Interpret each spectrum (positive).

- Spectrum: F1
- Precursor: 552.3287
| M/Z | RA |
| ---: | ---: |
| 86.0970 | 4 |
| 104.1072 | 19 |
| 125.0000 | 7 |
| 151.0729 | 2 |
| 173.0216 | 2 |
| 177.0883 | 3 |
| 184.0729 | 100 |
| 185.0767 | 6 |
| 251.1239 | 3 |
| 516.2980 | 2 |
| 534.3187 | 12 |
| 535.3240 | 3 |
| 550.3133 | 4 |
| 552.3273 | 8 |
Tentatively the lipid LPC 18:2;O2 (C26H50NO9P, [M+H]+). (p = 0.88). Elutes at 5.2 min.
Assigned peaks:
- 552.3273: C26H51NO9P+ precursor
- 534.3187: C26H49NO8P+ (loss of H2O)
- 125.0000: C2H6O4P+
- 104.1072: C5H14NO+

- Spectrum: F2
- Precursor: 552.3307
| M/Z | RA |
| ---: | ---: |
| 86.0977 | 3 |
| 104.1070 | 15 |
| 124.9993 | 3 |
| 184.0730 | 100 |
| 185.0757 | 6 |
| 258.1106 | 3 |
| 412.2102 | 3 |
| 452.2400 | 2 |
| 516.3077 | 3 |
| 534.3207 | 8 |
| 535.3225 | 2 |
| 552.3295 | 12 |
Tentatively the lipid LPC 18:2;O2 (C26H50NO9P, [M+H]+). (p = 0.88). Elutes at 5.4 min.
Assigned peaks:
- 552.3295: C26H51NO9P+ precursor
- 534.3207: C26H49NO8P+ (loss of H2O)
- 104.1070: C5H14NO+

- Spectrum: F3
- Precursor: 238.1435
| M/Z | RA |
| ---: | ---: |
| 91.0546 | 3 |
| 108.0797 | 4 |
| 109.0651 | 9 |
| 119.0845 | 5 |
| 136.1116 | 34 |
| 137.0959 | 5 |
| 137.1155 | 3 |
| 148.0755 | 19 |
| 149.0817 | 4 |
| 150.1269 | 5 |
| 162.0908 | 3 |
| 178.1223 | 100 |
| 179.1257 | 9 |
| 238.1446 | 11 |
Likely formula C13H19NO3 ([M+H]+, ion C13H20NO3+). (p = 0.86). Elutes at 5.4 min.
Assigned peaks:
- 238.1446: C13H20NO3+ precursor
- 178.1223: C11H16NO+ (loss of C2H4O2)
- 150.1269: C10H16N+ (loss of C3H4O3)
- 148.0755: C9H10NO+ (loss of C4H10O2)
- 137.0959: C9H13O+
- 136.1116: C9H14N+
- 119.0845: C9H11+
- 109.0651: C7H9O+

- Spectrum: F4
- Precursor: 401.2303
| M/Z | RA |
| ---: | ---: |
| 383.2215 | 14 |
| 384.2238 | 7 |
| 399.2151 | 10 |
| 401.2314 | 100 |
Likely formula C22H34O5 ([M+Na]+, ion C22H34NaO5+). (p = 0.83). Elutes at 5.6 min.
Assigned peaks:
- 401.2314: C22H34NaO5+ precursor
- 383.2215: C22H32NaO4+ (loss of H2O)
Structure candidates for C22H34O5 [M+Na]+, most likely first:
- 33% C=CC(O)(CC=CC1C(O)CC(=O)C1CC=CCCCC(=O)O)CCCC
- 7% CC(C)=CCCC(C)(O)C=CC1C(O)CC(=O)C1CC=CCCCC(=O)O
- 5% CCC1CC1CC(C)(O)C=CC1C(O)CC(=O)C1CC=CCCCC(=O)O
- 55% not listed

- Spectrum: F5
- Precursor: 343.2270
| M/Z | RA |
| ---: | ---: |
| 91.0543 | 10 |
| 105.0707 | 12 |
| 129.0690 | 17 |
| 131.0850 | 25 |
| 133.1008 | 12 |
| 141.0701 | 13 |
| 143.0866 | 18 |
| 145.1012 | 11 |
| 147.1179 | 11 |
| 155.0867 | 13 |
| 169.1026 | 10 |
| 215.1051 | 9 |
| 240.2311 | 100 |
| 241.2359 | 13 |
Ion formula C22H31O3+; adduct and structure open. This scan alone may not settle the call. (p = 0.98). Elutes at 5.7 min.
Assigned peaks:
- 215.1051: C14H15O2+
- 155.0867: C12H11+
- 147.1179: C11H15+
- 145.1012: C11H13+
- 143.0866: C11H11+
- 141.0701: C11H9+
- 133.1008: C10H13+
- 131.0850: C10H11+
- 129.0690: C10H9+
- 105.0707: C8H9+
- 91.0543: C7H7+
Structure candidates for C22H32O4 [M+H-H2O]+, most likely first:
- 18% Iloprost, CC#CCC(C)C(O)C=CC1C(O)CC2CC(=CCCCC(=O)O)CC21
- 3% CCCC1(C(O)C=CC2C=CC(=O)C2CC=CCCCC(=O)O)CCC1
- 3% CCC=CCC(O)C=CC1C=CC(=O)C1CC=CCCCCCC(=O)O (in silico)
- 76% not listed

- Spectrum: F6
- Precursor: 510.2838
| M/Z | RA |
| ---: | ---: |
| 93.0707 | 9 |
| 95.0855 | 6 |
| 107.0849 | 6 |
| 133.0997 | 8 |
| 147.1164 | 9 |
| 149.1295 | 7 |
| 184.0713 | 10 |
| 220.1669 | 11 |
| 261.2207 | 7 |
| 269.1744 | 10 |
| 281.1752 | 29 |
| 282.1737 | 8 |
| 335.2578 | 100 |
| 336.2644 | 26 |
Small ions: 147.1164 C11H15+, 95.0855 C7H11+, 93.0707 C7H9+. Elutes at 5.8 min.

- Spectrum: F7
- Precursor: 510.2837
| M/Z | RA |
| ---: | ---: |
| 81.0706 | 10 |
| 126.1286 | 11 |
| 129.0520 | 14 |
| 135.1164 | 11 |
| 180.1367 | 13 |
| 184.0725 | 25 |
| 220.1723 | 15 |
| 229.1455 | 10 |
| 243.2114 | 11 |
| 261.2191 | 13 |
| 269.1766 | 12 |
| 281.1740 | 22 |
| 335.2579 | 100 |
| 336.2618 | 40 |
Small ions: 135.1164 C10H15+, 126.1286 C8H16N+, 81.0706 C6H9+. Elutes at 5.9 min.

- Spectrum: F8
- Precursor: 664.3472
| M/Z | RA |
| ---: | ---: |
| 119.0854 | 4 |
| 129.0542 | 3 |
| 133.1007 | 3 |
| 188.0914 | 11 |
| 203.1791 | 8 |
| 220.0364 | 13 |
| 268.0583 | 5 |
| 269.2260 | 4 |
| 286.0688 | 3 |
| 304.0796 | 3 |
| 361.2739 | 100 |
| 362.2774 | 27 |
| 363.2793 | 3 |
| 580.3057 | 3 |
Likely formula C31H54NO12P ([M+H]+, ion C31H55NO12P+). (p = 0.87). Elutes at 6.6 min.
Assigned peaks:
- 361.2739: C23H37O3+
- 220.0364: C7H11NO5P+
- 203.1791: C15H23+
- 188.0914: C8H14NO4+
- 119.0854: C9H11+
Structure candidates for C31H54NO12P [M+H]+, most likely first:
- 15% CCCCCC=CCC=CCC=CCC=CCCCC(=O)OC(CO)COP(=O)(O)OCCNCC1(O)OCC(O)C(O)C1O (in silico)
- 6% CCCCCC=CCC=CCC=CCC=CCCCC(=O)OCC(O)COP(=O)(O)OCCNCC1(O)OCC(O)C(O)C1O (in silico)
- 79% not listed

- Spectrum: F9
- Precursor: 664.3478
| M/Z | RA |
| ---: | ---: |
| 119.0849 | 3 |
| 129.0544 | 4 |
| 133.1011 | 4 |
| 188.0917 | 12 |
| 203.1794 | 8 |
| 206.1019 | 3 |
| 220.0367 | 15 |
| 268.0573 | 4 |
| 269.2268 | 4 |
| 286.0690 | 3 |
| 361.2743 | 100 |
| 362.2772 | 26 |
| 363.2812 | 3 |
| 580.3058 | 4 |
Likely formula C31H54NO12P ([M+H]+, ion C31H55NO12P+). (p = 0.87). Elutes at 6.6 min.
Assigned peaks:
- 361.2743: C23H37O3+
- 269.2268: C20H29+
- 268.0573: C8H15NO7P+
- 220.0367: C7H11NO5P+
- 203.1794: C15H23+
- 188.0917: C8H14NO4+
- 129.0544: C6H9O3+
Structure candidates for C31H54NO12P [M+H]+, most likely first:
- 15% CCCCCC=CCC=CCC=CCC=CCCCC(=O)OC(CO)COP(=O)(O)OCCNCC1(O)OCC(O)C(O)C1O (in silico)
- 6% CCCCCC=CCC=CCC=CCC=CCCCC(=O)OCC(O)COP(=O)(O)OCCNCC1(O)OCC(O)C(O)C1O (in silico)
- 79% not listed

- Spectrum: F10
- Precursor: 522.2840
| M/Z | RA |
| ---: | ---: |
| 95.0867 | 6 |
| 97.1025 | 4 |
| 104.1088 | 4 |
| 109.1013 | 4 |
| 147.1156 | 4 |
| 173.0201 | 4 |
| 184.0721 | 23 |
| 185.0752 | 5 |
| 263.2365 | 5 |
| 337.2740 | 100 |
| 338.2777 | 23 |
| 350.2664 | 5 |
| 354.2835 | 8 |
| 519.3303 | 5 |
Tentatively the lipid LPS 18:2 (C24H44NO9P, [M+H]+). (p = 0.56). Elutes at 6.6 min.
Assigned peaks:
- 350.2664: C21H36NO3+
- 337.2740: C21H37O3+
- 263.2365: C18H31O+
- 147.1156: C11H15+
- 95.0867: C7H11+

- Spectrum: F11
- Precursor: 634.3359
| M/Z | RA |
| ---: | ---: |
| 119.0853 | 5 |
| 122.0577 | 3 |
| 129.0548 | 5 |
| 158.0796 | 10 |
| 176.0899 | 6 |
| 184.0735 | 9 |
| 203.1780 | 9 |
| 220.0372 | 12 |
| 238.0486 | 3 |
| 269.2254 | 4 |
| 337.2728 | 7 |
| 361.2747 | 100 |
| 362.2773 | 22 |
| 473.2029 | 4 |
Best ion formula, uncertain: C30H53NO11P+. (p = 0.54). Elutes at 6.7 min.
Assigned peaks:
- 361.2747: C23H37O3+
- 337.2728: C21H37O3+
- 203.1780: C15H23+
- 158.0796: C7H12NO3+
- 129.0548: C6H9O3+
- 119.0853: C9H11+

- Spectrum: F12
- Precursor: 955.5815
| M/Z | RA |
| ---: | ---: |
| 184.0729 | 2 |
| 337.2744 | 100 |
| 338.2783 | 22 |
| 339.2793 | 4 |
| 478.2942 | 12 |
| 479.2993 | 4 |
Best ion formula, uncertain: C46H89N2O14P2+. Likely class: Glycerophospholipids. (p = 0.87). Elutes at 6.7 min.

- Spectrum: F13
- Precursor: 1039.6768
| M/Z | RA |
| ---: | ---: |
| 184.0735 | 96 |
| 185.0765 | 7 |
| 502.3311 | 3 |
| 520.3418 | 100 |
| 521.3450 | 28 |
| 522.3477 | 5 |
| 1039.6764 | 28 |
Best ion formula, uncertain: C52H101N2O14P2+. Some main peaks are unassigned, so the spectrum may be mixed. Elutes at 6.7 min.

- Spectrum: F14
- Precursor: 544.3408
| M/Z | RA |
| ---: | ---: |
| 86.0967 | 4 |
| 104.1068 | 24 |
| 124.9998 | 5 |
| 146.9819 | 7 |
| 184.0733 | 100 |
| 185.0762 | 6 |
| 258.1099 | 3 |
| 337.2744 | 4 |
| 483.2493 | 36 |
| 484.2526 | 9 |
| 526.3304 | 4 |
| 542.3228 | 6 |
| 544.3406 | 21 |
Tentatively the lipid LPC 20:4 (C28H50NO7P, [M+H]+). (p = 0.55). Elutes at 6.8 min.
Assigned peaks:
- 544.3406: C28H51NO7P+ precursor
- 526.3304: C28H49NO6P+ (loss of H2O)
- 337.2744: C21H37O3+
- 124.9998: C2H6O4P+
- 104.1068: C5H14NO+
- 86.0967: C5H12N+

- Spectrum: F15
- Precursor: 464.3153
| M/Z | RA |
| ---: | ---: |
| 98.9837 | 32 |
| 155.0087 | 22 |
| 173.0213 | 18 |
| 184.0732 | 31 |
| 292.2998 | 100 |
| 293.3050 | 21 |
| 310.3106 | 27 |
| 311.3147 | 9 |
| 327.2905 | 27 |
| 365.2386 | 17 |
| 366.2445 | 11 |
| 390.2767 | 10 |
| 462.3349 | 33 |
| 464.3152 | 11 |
Likely formula C23H46NO6P ([M+H]+, ion C23H47NO6P+). Likely class: Glycerophospholipids. (p = 0.91). Elutes at 7.3 min.
Assigned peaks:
- 464.3152: C23H47NO6P+ precursor
- 390.2767: C20H41NO4P+ (loss of C3H6O2)
- 327.2905: C20H39O3+
- 310.3106: C20H40NO+
- 292.2998: C20H38N+
- 173.0213: C3H10O6P+
- 98.9837: H4O4P+

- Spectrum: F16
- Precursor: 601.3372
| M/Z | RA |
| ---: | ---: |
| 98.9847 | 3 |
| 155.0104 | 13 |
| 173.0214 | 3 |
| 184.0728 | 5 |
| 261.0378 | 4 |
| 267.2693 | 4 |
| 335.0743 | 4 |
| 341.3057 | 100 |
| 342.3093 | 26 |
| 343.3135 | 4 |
Probably LPI 18:0, C27H53O12P, as [M+H]+. (p = 0.78). Elutes at 7.4 min.
Assigned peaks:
- 341.3057: C21H41O3+
- 267.2693: C18H35O+
- 155.0104: C3H8O5P+

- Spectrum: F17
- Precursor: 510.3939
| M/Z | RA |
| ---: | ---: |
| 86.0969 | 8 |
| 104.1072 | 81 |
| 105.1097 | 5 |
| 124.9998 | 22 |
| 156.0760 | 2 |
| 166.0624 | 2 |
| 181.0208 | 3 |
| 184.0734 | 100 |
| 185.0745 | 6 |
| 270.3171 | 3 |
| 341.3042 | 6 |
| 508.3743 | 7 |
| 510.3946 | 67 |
Probably LPC O-18:0, C26H56NO6P, as [M+H]+. (p = 0.77). Elutes at 7.9 min.
Assigned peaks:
- 510.3946: C26H57NO6P+ precursor
- 341.3042: C21H41O3+
- 124.9998: C2H6O4P+
- 104.1072: C5H14NO+
- 86.0969: C5H12N+

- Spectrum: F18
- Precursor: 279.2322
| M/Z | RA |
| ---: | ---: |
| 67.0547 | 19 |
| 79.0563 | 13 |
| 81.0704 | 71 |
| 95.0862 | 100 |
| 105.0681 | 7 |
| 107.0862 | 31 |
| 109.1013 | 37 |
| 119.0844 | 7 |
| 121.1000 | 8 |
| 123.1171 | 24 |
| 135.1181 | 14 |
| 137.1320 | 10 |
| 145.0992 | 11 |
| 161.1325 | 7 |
Probably FA 18:3, C18H30O2, as [M+H]+. (p = 0.81). Elutes at 8.2 min.
Assigned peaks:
- 161.1325: C12H17+
- 137.1320: C10H17+
- 123.1171: C9H15+
- 121.1000: C9H13+
- 119.0844: C9H11+
- 109.1013: C8H13+
- 107.0862: C8H11+
- 95.0862: C7H11+
- 81.0704: C6H9+
- 67.0547: C5H7+

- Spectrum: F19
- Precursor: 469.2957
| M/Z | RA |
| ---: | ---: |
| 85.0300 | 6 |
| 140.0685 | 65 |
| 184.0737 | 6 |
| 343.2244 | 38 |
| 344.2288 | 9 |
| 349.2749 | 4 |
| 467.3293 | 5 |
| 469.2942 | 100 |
Ion formula C27H42NaO5+; adduct and structure open. This scan alone may not settle the call. Elutes at 8.4 min.

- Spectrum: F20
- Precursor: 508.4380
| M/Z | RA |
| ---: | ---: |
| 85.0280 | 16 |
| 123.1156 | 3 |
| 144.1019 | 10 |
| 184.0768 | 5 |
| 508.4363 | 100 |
Ion formula C31H58NO4+; adduct and structure open. Likely class: Fatty Acyls. (p = 0.99). Elutes at 9.0 min.
Assigned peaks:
- 508.4363: C31H58NO4+ precursor
- 144.1019: C7H14NO2+
- 123.1156: C9H15+
- 85.0280: C4H5O2+

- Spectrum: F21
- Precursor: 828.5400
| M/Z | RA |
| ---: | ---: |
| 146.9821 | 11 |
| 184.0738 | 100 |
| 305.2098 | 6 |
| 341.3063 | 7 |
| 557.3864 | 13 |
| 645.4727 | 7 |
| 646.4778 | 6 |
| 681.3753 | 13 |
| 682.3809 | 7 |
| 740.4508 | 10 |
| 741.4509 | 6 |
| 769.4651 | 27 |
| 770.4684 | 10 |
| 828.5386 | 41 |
Best ion formula, uncertain: C44H79NO11P+. (p = 0.59). Elutes at 9.1 min.
Assigned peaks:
- 828.5386: C44H79NO11P+ precursor
- 769.4651: C41H70O11P+ (loss of C3H9N)
- 740.4508: C39H67NO10P+ (loss of C5H12O)
- 341.3063: C21H41O3+
- 305.2098: C19H29O3+
Structure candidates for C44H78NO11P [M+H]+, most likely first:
- 41% CCCCCC=CCC1C(=CC2OC2CCCC(=O)OC(COC(=O)CCCCCCCCCCCCCCC)COP(=O)([O-])OCC[N+](C)(C)C)C(=O)CC1O
- 59% not listed

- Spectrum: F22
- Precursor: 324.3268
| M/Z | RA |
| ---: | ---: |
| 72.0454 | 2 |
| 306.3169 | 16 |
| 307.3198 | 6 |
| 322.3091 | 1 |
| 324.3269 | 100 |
Ion formula C21H42NO+; adduct and structure open. This scan alone may not settle the call. (p = 0.94). Elutes at 9.6 min.
Assigned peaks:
- 324.3269: C21H42NO+ precursor
- 306.3169: C21H40N+ (loss of H2O)
- 72.0454: C3H6NO+

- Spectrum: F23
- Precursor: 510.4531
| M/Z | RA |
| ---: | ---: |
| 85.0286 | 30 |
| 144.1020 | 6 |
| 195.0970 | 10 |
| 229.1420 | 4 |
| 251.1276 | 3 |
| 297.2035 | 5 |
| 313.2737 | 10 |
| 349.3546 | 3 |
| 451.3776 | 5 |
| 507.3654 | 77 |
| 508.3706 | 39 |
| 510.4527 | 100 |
Best ion formula, uncertain: C31H60NO4+. Elutes at 9.6 min.

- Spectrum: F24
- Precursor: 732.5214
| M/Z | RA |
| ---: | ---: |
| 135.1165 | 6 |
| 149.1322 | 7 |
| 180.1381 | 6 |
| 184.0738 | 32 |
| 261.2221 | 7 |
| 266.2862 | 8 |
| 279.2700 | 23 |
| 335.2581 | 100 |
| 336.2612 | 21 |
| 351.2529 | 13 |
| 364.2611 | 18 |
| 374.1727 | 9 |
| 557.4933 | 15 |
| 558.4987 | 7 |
Likely formula C39H74NO9P ([M+H]+, ion C39H75NO9P+). (p = 0.79). Elutes at 9.6 min.
Assigned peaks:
- 557.4933: C37H65O3+
- 351.2529: C21H35O4+
- 335.2581: C21H35O3+
- 279.2700: C19H35O+
- 261.2221: C18H29O+
- 180.1381: C11H18NO+
- 149.1322: C11H17+
- 135.1165: C10H15+

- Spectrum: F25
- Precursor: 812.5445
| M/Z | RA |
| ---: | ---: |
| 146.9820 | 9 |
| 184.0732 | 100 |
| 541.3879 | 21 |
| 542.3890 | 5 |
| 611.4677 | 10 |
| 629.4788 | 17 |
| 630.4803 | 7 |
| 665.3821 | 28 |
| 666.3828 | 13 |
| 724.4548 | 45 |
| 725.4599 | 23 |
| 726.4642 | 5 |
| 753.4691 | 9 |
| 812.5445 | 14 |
Best ion formula, uncertain: C42H80NNaO10P+. Another ion of the same compound would help confirm this. (p = 0.61). Elutes at 9.6 min.
Assigned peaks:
- 812.5445: C42H80NNaO10P+ precursor
- 753.4691: C39H71NaO10P+ (loss of C3H9N)
- 724.4548: C37H68NNaO9P+ (loss of C5H12O)
- 146.9820: C2H5NaO4P+

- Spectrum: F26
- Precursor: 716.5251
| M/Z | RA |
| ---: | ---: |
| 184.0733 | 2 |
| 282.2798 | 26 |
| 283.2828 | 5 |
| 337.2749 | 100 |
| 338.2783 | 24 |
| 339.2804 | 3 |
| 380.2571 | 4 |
[M+H]+ of C39H74NO8P; a weak lead is CCCCCC=CCC=CCCCCCCCC(=O)OCC(O)COP(=O)(O)OCCNC(=O)CCCCCCCCCCCCCCC or something close to it. Likely class: Glycerophospholipids. (p = 0.63). Elutes at 9.8 min.
Assigned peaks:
- 337.2749: C21H37O3+
- 282.2798: C18H36NO+
Structure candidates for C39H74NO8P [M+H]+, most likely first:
- 63% CCCCCC=CCC=CCCCCCCCC(=O)OCC(O)COP(=O)(O)OCCNC(=O)CCCCCCCCCCCCCCC
- 5% CCCCCC=CCC=CCCCCCCCC(=O)OC(CO)COP(=O)(O)OC(CN)C(=O)CCCCCCCCCCCCCCC
- 32% not listed

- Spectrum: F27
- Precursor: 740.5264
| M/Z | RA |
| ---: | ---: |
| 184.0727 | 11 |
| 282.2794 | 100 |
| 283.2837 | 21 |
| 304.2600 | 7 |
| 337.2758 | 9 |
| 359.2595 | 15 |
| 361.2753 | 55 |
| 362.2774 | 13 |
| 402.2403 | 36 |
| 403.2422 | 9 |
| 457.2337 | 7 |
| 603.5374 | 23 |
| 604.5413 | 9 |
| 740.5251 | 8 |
Likely formula C41H74NO8P ([M+H]+, ion C41H75NO8P+). Likely class: Glycerophospholipids. (p = 0.78). Elutes at 9.8 min.
Assigned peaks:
- 740.5251: C41H75NO8P+ precursor
- 603.5374: C39H71O4+
- 457.2337: C23H38O7P+
- 361.2753: C23H37O3+
- 359.2595: C23H35O3+
- 282.2794: C18H36NO+
Structure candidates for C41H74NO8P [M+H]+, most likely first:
- 23% CCC=CCC=CCC=CCC=CCCCCCCC(=O)OCC(O)COP(=O)(O)OCCNC(=O)CCCCCCCCCCCCCCC
- 20% CCCCCC=CCC=CCC=CCC=CCCCC(=O)OCC(O)COP(=O)(O)OCCNC(=O)CCCCCCCCCCCCCCC
- 57% not listed

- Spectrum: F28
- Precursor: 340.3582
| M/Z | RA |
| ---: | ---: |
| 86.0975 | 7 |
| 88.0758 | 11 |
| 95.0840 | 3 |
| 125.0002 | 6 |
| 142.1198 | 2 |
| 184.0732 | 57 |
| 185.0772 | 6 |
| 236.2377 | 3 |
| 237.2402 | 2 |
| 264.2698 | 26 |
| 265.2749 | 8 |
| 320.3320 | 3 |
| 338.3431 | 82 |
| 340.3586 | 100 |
Small ions: 88.0758 C4H10NO+, 86.0975 C5H12N+. Elutes at 10.0 min.

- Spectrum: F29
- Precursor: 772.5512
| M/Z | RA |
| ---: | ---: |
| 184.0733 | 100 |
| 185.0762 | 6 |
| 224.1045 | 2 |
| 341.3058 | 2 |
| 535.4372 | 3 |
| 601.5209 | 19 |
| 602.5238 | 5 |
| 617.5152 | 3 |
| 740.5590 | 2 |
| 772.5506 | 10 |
Probably PC 34:3;O, C42H78NO9P, as [M+H]+. (p = 0.80). Elutes at 10.0 min.
Assigned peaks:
- 772.5506: C42H79NO9P+ precursor
- 601.5209: C39H69O4+

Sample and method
Source given for the study: food metagenome
Instrument: maXis
Preparation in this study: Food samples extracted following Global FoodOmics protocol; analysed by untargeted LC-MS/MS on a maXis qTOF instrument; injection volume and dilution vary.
Material: small trout 14
Title: GFOP - subsets - Qemistree
Tags: food, global foodomics
